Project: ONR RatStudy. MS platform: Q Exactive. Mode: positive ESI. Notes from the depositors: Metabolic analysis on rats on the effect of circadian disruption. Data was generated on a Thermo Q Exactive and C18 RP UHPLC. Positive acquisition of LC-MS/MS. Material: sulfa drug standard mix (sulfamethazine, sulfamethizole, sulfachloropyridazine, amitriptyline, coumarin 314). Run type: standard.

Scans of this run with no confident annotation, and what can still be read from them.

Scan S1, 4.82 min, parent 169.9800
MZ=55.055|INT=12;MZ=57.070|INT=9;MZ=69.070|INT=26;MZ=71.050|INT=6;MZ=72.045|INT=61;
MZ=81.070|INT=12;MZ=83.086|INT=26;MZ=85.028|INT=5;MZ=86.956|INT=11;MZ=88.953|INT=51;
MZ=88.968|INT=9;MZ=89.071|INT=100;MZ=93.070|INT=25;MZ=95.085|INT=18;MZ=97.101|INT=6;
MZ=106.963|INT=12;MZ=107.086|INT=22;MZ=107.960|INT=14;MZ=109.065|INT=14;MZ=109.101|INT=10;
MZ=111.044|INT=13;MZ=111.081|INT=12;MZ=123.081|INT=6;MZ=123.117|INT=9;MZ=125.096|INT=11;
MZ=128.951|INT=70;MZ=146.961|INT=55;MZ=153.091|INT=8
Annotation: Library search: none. Formula: undetermined.

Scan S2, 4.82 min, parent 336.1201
MZ=80.948|INT=1;MZ=127.036|INT=1 C4H8NaO3+;MZ=308.089|INT=3 C16H15NNaO4+ (C2H4 lost);MZ=336.120|INT=100 C18H19NNaO4+ (precursor)
Annotation: [M+Na]+ of C18H19NO4, probably Coumarin 314, CCOC(=O)c1cc2cc3c4c(c2oc1=O)CCCN4CCC3. Likely class: Coumarins and derivatives. This ion alone may not settle the call. (p = 0.84)

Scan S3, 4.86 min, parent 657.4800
MZ=59.050|INT=100 C3H7O+;MZ=64.977|INT=5;MZ=73.029|INT=5 C3H5O2+;MZ=80.055|INT=4;MZ=89.060|INT=15 C4H9O2+;
MZ=115.075|INT=4;MZ=117.091|INT=28 C6H13O2+;MZ=124.133|INT=3;MZ=133.086|INT=5 C6H13O3+;MZ=175.133|INT=6 C9H19O3+;
MZ=420.987|INT=4;MZ=523.167|INT=3
Annotation: [M+H]+ of C33H68O12, probably PPG (11), CC(O)COC(C)COC(C)COC(C)COC(C)COC(C)COC(C)COC(C)COC(C)COC(C)COC(C)CO. Likely class: Organooxygen compounds. (p = 0.90).
Ranked candidates for C33H68O12 [M+H]+: PPG (11), CC(O)COC(C)COC(C)COC(C)COC(C)COC(C)COC(C)COC(C)COC(C)COC(C)COC(C)CO (0.90) | none of these (0.10)

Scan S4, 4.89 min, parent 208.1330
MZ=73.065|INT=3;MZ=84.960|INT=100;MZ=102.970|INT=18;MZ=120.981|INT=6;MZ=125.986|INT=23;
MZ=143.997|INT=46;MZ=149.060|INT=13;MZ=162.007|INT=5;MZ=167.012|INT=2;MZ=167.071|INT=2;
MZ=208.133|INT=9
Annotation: Tentative composition C12H18NO2+. Much of the strong signal is not assigned to this ion.

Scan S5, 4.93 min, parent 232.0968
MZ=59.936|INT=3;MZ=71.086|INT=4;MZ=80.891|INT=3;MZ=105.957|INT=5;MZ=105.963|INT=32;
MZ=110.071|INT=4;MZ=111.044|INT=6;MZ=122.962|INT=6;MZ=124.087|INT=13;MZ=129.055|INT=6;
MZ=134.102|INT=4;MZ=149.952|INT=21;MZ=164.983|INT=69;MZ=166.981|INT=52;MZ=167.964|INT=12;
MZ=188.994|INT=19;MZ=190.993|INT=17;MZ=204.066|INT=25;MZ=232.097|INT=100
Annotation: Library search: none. Formula: undetermined. Precursor loses C2H4 to 204.066. Small ions: 71.086 C5H11+.

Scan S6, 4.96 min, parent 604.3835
MZ=73.029|INT=3;MZ=87.044|INT=44 C4H7O2+;MZ=89.060|INT=3;MZ=97.975|INT=3;MZ=121.065|INT=13 C8H9O+;
MZ=151.920|INT=3;MZ=162.180|INT=3;MZ=162.935|INT=3;MZ=163.075|INT=11 C10H11O2+;MZ=177.127|INT=100 C12H17O+;
MZ=178.131|INT=5;MZ=207.102|INT=61 C12H15O3+;MZ=208.105|INT=10;MZ=217.121|INT=4;MZ=219.138|INT=5 C14H19O2+;
MZ=263.164|INT=58 C16H23O3+;MZ=263.970|INT=3;MZ=264.167|INT=11
Annotation: [M+NH4]+ of C34H50O8, probably Cc1cc(CCC(=O)OCCOCCOCCOC(=O)CCc2cc(C)c(O)c(C(C)(C)C)c2)cc(C(C)(C)C)c1O. Likely class: Benzene and substituted derivatives. (p = 0.85).
Ranked candidates for C34H50O8 [M+NH4]+: Cc1cc(CCC(=O)OCCOCCOCCOC(=O)CCc2cc(C)c(O)c(C(C)(C)C)c2)cc(C(C)(C)C)c1O (0.85) | none of these (0.15)

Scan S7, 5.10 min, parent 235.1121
MZ=57.070|INT=11;MZ=73.029|INT=3;MZ=89.060|INT=3;MZ=91.054|INT=5 C7H7+;MZ=95.085|INT=2;
MZ=105.033|INT=5 C7H5O+;MZ=173.081|INT=2;MZ=177.055|INT=10;MZ=179.107|INT=19;MZ=189.881|INT=2;
MZ=193.101|INT=3;MZ=202.077|INT=7;MZ=217.101|INT=100 C17H13+ (H2O lost);MZ=217.195|INT=8;MZ=218.104|INT=22;
MZ=235.112|INT=53 C17H15O+ (precursor)
Annotation: C17H15O+; most likely C17H14O as [M+H]+. No structure assigned. (p = 0.75)

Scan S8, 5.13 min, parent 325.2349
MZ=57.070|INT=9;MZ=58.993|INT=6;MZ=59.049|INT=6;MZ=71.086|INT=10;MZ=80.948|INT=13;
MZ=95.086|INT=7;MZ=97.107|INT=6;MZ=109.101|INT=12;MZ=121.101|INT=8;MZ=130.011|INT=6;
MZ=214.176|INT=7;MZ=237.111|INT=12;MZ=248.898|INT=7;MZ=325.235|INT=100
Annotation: Tentative composition C19H33O4+. This scan alone may not settle the call.

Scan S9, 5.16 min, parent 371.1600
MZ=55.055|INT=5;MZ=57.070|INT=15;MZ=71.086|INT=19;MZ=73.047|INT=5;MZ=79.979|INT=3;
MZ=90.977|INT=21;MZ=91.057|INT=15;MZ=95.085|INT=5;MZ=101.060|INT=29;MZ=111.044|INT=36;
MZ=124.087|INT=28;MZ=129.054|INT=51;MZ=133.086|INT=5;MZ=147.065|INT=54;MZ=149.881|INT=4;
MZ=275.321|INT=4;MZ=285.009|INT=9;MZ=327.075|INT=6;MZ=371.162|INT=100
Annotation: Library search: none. Formula: undetermined. Small ions: 95.085 C7H11+, 71.086 C5H11+, 57.070 C4H9+, 55.055 C4H7+.

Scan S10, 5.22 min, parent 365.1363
MZ=50.963|INT=1;MZ=57.070|INT=13 C4H9+;MZ=71.086|INT=3 C5H11+;MZ=81.070|INT=2 C6H9+;MZ=84.866|INT=1;
MZ=85.101|INT=3 C6H13+;MZ=89.060|INT=3;MZ=90.977|INT=7;MZ=104.976|INT=2;MZ=128.089|INT=2;
MZ=133.085|INT=2;MZ=149.023|INT=9 C8H5O3+;MZ=150.026|INT=3;MZ=177.858|INT=2;MZ=195.124|INT=2;
MZ=306.007|INT=2;MZ=343.154|INT=2;MZ=365.136|INT=100 C20H22NaO5+ (precursor)
Annotation: [M+Na]+ of C20H22O5; best candidate, uncertain: Di(propylene glycol) dibenzoate, CC(COCC(C)OC(=O)c1ccccc1)OC(=O)c1ccccc1. Likely class: Benzene and substituted derivatives. This ion alone may not settle the call. (p = 0.58)

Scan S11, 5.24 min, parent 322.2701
MZ=55.023|INT=3;MZ=55.921|INT=3;MZ=57.070|INT=9 C4H9+;MZ=69.070|INT=8 C5H9+;MZ=71.086|INT=20 C5H11+;
MZ=81.070|INT=5 C6H9+;MZ=85.101|INT=6 C6H13+;MZ=89.060|INT=17;MZ=90.977|INT=5;MZ=95.085|INT=7 C7H11+;
MZ=109.101|INT=8 C8H13+;MZ=121.102|INT=7 C9H13+;MZ=151.096|INT=18;MZ=185.153|INT=6 C11H21O2+;MZ=253.975|INT=5;
MZ=267.759|INT=4;MZ=282.275|INT=4;MZ=287.233|INT=5;MZ=322.272|INT=100 C18H37NNaO2+ (precursor)
Annotation: C18H37NNaO2+; most likely C18H37NO2 as [M+Na]+. No structure assigned. This ion alone may not settle the call. (p = 0.76)

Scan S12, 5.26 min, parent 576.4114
MZ=57.070|INT=50 C4H9+;MZ=73.029|INT=5 C3H5O2+;MZ=87.044|INT=16 C4H7O2+;MZ=89.060|INT=100 C4H9O2+;MZ=90.977|INT=6;
MZ=121.065|INT=24 C8H9O+;MZ=131.009|INT=3;MZ=131.071|INT=3;MZ=133.086|INT=66 C6H13O3+;MZ=134.089|INT=3;
MZ=147.080|INT=13 C10H11O+;MZ=165.091|INT=23 C10H13O2+;MZ=177.112|INT=23 C8H17O4+;MZ=209.117|INT=3;MZ=221.137|INT=4 C10H21O5+;
MZ=233.189|INT=24 C16H25O+;MZ=246.744|INT=3;MZ=277.216|INT=27 C18H29O2+;MZ=321.241|INT=4;MZ=447.260|INT=5 C22H39O9+;
MZ=447.353|INT=3;MZ=448.257|INT=4;MZ=559.382|INT=6 C30H55O9+ (NH3 lost)
Annotation: [M+NH4]+ of C30H54O9; best candidate, uncertain: Anapoe-X-114, CC(C)(C)CC(C)(C)c1ccc(OCCOCCOCCOCCOCCOCCOCCOCCO)cc1. (p = 0.53).
Ranked candidates for C30H54O9 [M+NH4]+: Anapoe-X-114, CC(C)(C)CC(C)(C)c1ccc(OCCOCCOCCOCCOCCOCCOCCOCCO)cc1 (0.53) | CCCCCCCCc1ccc(OCCOCCOCCOCCOCCOCCOCCOCCO)cc1 (0.11) | none of these (0.36)

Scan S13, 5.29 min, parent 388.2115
MZ=57.070|INT=23 C4H9+;MZ=71.086|INT=11 C5H11+;MZ=89.060|INT=35;MZ=101.060|INT=15 C5H9O2+;MZ=105.033|INT=13 C7H5O+;
MZ=111.044|INT=43 C6H7O2+;MZ=129.055|INT=52 C6H9O3+;MZ=133.086|INT=8;MZ=147.065|INT=82 C6H11O4+;MZ=163.075|INT=100 C10H11O2+;
MZ=164.079|INT=9;MZ=177.113|INT=7;MZ=184.889|INT=7;MZ=331.265|INT=7;MZ=335.194|INT=7;
MZ=371.228|INT=7
Annotation: Tentative composition C22H30NO5+. (p = 0.73)

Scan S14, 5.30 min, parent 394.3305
MZ=57.070|INT=2 C4H9+;MZ=89.060|INT=1;MZ=131.063|INT=1;MZ=133.086|INT=1;MZ=149.023|INT=2;
MZ=162.961|INT=1;MZ=195.123|INT=2;MZ=206.264|INT=1;MZ=210.036|INT=1;MZ=394.330|INT=100 C22H45NNaO3+ (precursor)
Annotation: Tentative composition C22H45NNaO3+. This ion alone may not settle the call. (p = 0.90)

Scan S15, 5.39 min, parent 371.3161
MZ=57.070|INT=37 C4H9+;MZ=69.070|INT=6 C5H9+;MZ=71.086|INT=55 C5H11+;MZ=73.029|INT=7 C3H5O2+;MZ=81.070|INT=3;
MZ=83.049|INT=3;MZ=85.101|INT=20 C6H13+;MZ=87.044|INT=4 C4H7O2+;MZ=89.060|INT=24;MZ=90.977|INT=24;
MZ=91.057|INT=7;MZ=93.070|INT=7 C7H9+;MZ=95.086|INT=7 C7H11+;MZ=101.060|INT=44 C5H9O2+;MZ=109.101|INT=4;
MZ=111.044|INT=66 C6H7O2+;MZ=111.117|INT=8 C8H15+;MZ=112.048|INT=4;MZ=121.065|INT=35 C8H9O+;MZ=123.117|INT=3;
MZ=129.055|INT=100 C6H9O3+;MZ=133.086|INT=21;MZ=139.075|INT=3;MZ=147.065|INT=94 C6H11O4+;MZ=148.069|INT=4;
MZ=165.091|INT=30 C10H13O2+;MZ=227.128|INT=48;MZ=228.131|INT=7
Annotation: [M+H]+ of C22H42O4, probably Di(2-ethylhexyl) adipate, CCCCC(CC)COC(=O)CCCCC(=O)OCC(CC)CCCC. Likely class: Fatty Acyls. (p = 0.84).
Ranked candidates for C22H42O4 [M+H]+: Di(2-ethylhexyl) adipate, CCCCC(CC)COC(=O)CCCCC(=O)OCC(CC)CCCC (0.84) | none of these (0.16)

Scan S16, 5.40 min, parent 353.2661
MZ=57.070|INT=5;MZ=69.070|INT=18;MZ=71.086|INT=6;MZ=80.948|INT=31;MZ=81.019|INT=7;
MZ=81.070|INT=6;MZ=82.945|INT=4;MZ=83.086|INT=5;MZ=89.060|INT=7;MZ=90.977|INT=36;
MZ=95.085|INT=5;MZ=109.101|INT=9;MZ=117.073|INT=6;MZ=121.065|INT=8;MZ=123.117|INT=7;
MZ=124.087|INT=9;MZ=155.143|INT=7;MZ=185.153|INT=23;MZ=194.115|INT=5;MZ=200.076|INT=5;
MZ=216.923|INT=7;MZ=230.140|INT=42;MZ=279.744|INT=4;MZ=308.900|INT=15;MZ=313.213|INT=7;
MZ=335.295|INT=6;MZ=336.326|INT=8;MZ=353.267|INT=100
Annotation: Tentative composition C21H37O4+. This scan alone may not settle the call.

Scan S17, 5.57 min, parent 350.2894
MZ=57.070|INT=17 C4H9+;MZ=71.086|INT=16 C5H11+;MZ=73.029|INT=28 C3H5O2+;MZ=85.101|INT=13 C6H13+;MZ=89.060|INT=78;
MZ=90.063|INT=3;MZ=107.070|INT=5 C4H11O3+;MZ=133.086|INT=16;MZ=151.097|INT=100 C6H15O4+;MZ=152.100|INT=6;
MZ=179.091|INT=4 C7H15O5+;MZ=333.300|INT=4
Annotation: C18H40NO5+; most likely C18H36O5 as [M+NH4]+. No structure assigned. Likely class: Carboxylic acids and derivatives. (p = 0.85).
Ranked candidates for C18H36O5 [M+NH4]+: CCCCCCCCCCCOCCOCCOCCOC=O (in silico) (0.19) | none of these (0.81)

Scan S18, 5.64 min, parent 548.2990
MZ=59.050|INT=13 C3H7O+;MZ=73.029|INT=31 C3H5O2+;MZ=73.065|INT=2;MZ=83.049|INT=3;MZ=87.044|INT=11 C4H7O2+;
MZ=89.060|INT=35;MZ=105.014|INT=2;MZ=115.076|INT=3;MZ=119.086|INT=100 C9H11+;MZ=120.089|INT=7;
MZ=133.065|INT=15 C9H9O+;MZ=133.086|INT=19;MZ=177.112|INT=5;MZ=263.127|INT=4;MZ=532.123|INT=2;
MZ=543.326|INT=2
Annotation: Tentative composition C33H42NO6+. (p = 0.64)

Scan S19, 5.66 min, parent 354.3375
MZ=55.055|INT=11 C4H7+;MZ=57.070|INT=58 C4H9+;MZ=67.055|INT=39 C5H7+;MZ=69.070|INT=75 C5H9+;MZ=71.061|INT=100;
MZ=71.086|INT=48 C5H11+;MZ=72.045|INT=40 C3H6NO+;MZ=81.070|INT=56 C6H9+;MZ=83.086|INT=86 C6H11+;MZ=85.101|INT=20 C6H13+;
MZ=89.071|INT=36;MZ=95.086|INT=90 C7H11+;MZ=97.101|INT=93 C7H13+;MZ=107.085|INT=10 C8H11+;MZ=109.101|INT=60 C8H13+;
MZ=111.117|INT=41 C8H15+;MZ=119.086|INT=9 C9H11+;MZ=121.101|INT=23 C9H13+;MZ=123.117|INT=30 C9H15+;MZ=125.132|INT=11 C9H17+;
MZ=133.101|INT=22 C10H13+;MZ=135.116|INT=20 C10H15+;MZ=161.133|INT=9 C12H17+;MZ=301.288|INT=18 C22H37+ (2 H2O + NH3 lost);MZ=310.309|INT=29 C20H40NO+ (C2H4O lost);
MZ=319.299|INT=23 C22H39O+ (H2O + NH3 lost);MZ=336.327|INT=10 C22H42NO+ (H2O lost);MZ=354.336|INT=19 C22H44NO2+ (precursor)
Annotation: Composition C22H44NO2+; not identified further. This scan alone may not settle the call. (p = 0.97)
